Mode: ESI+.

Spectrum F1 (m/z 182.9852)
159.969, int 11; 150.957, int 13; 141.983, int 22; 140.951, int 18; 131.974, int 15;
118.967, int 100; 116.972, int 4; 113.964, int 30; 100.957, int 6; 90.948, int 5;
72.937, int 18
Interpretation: Likely inorganic or metal-containing ion. (p = 0.80). Elutes at 6.1 min.

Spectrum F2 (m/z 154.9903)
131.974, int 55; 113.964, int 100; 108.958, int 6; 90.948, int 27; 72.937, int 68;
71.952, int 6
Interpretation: Likely inorganic or metal-containing ion. (p = 0.80). Elutes at 6.1 min.

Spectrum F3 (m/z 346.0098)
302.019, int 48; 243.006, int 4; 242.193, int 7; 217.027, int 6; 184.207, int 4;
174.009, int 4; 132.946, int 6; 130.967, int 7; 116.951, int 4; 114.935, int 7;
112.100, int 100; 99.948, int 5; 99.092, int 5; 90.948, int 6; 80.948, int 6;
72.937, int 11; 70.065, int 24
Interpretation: Likely iron adduct ion: FeC10H14N2O8+. (p = 0.67). Elutes at 6.1 min.

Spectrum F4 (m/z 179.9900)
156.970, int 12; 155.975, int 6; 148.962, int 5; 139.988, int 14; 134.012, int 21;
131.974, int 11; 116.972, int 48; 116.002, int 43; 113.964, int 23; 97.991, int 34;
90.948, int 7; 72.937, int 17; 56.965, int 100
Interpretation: Likely inorganic or metal-containing ion. (p = 0.80). Elutes at 6.2 min.

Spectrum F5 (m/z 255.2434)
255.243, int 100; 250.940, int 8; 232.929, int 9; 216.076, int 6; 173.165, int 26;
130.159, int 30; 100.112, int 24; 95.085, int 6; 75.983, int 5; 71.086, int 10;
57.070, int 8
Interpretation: [M+H]+ of C15H30N2O, probably 1-cyclohexyl-3-octylurea, CCCCCCCCNC(=O)NC1CCCCC1. Class: Organic carbonic acids and derivatives. (p = 0.75). Elutes at 6.2 min.
Ranked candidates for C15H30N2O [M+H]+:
- 1-cyclohexyl-3-octylurea, CCCCCCCCNC(=O)NC1CCCCC1 (0.75)
- not listed (0.25)
Peak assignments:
- 57.070 = C4H9+ from *CCCC
- 71.086 = C5H11+ from *CCCCC
- 95.085 = C7H11+
- 100.112 = C6H14N+ from *NC1CCCCC1
- 130.159 = C8H20N+ from *NCCCCCCCC
- 173.165 = C9H21N2O+ loss of C6H10
- 255.243 = C15H31N2O+ precursor

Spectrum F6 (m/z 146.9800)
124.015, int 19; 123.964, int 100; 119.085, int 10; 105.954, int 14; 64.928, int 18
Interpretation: Likely inorganic or metal-containing ion. (p = 0.80). Elutes at 6.2 min.

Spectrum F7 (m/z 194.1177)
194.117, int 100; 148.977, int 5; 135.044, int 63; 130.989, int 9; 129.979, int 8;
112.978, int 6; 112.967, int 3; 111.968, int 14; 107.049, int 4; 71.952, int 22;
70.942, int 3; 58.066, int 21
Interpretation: Ion C11H16NO2+, likely [M]+ of C11H16NO2; structure open. (p = 0.81). Elutes at 6.2 min.
Ranked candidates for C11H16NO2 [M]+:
- (4-carboxyphenyl)methyl-trimethylazanium, C[N+](C)(C)Cc1ccc(C(=O)O)cc1 (0.48)
- (3-carboxyphenyl)methyl-trimethylazanium, C[N+](C)(C)Cc1cccc(C(=O)O)c1 (0.03)
- not listed (0.49)
Peak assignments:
- 58.066 = C3H8N+
- 107.049 = C7H7O+ loss of C4H9NO
- 135.044 = C8H7O2+ loss of C3H9N
- 194.117 = C11H16NO2+ precursor

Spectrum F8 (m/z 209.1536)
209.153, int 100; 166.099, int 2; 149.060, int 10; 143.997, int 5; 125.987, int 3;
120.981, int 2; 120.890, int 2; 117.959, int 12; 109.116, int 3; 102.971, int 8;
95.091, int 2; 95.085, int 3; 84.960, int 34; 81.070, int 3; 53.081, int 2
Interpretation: Composition C13H21O2+; not identified further. A better scan would help confirm this. Elutes at 6.3 min.

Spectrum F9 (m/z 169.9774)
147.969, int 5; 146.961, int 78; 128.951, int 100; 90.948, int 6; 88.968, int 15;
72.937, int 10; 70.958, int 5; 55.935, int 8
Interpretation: Likely inorganic or metal-containing ion. (p = 0.80). Elutes at 6.3 min.

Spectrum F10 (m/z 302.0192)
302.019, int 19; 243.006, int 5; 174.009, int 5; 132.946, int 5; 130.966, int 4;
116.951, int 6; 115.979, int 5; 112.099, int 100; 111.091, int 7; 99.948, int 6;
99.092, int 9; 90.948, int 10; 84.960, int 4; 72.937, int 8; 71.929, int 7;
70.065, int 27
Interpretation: By mass alone: 99.092 C5H11N2+, 70.065 C4H8N+. Possible markers: 70.065 (proline immonium). Elutes at 6.3 min.

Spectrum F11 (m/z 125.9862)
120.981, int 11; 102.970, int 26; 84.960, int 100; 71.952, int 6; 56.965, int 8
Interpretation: Likely calcium adduct ion: CaC3H4NO2+. (p = 0.65). Elutes at 6.3 min.

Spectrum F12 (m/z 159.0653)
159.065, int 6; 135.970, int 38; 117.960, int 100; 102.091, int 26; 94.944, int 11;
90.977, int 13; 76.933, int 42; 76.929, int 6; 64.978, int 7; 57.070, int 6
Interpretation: Likely inorganic or metal-containing ion. (p = 0.80). Elutes at 6.4 min.

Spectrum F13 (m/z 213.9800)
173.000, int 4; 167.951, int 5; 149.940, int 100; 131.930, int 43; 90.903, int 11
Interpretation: Likely inorganic or metal-containing ion. (p = 0.80). Elutes at 6.4 min.

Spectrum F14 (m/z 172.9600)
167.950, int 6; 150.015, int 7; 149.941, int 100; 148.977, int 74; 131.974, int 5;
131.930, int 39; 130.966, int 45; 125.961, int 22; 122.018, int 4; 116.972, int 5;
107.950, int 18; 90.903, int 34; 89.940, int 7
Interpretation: Likely inorganic or metal-containing ion. (p = 0.80). Elutes at 6.5 min.

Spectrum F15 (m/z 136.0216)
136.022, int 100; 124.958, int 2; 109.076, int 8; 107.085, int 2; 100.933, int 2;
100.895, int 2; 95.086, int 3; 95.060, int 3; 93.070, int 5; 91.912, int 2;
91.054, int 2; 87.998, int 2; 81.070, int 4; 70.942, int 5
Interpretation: Likely inorganic or metal-containing ion. A better scan would help confirm this. (p = 0.78). Elutes at 6.6 min.

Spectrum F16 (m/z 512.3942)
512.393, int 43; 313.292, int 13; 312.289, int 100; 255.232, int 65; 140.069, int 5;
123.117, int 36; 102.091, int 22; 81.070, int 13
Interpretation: Ion C29H54NO6+, likely [M+H]+ of C29H53NO6; structure open. (p = 0.76). Elutes at 6.6 min.
Ranked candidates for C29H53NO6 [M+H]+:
- CCCCCCCCCCCCCC(=O)OCCN1C(C)(C)CC(OC(=O)CCC(=O)O)CC1(C)C (in silico) (0.17)
- not listed (0.83)
Peak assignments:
- 81.070 = C6H9+
- 102.091 = C5H12NO+
- 123.117 = C9H15+
- 255.232 = C16H31O2+
- 312.289 = C19H38NO2+
- 512.393 = C29H54NO6+ precursor

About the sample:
Sample origin: Homo sapiens
Mass spectrometer: Q Exactive
Sample: time: Visit1; extract: methanol-water (4:1); material: blood plasma; sampling clock time: 8:05; method: C18 positive mode Q Exactive; clinical group: healthy baseline
Dataset: ONR Primary - Human-Plasma
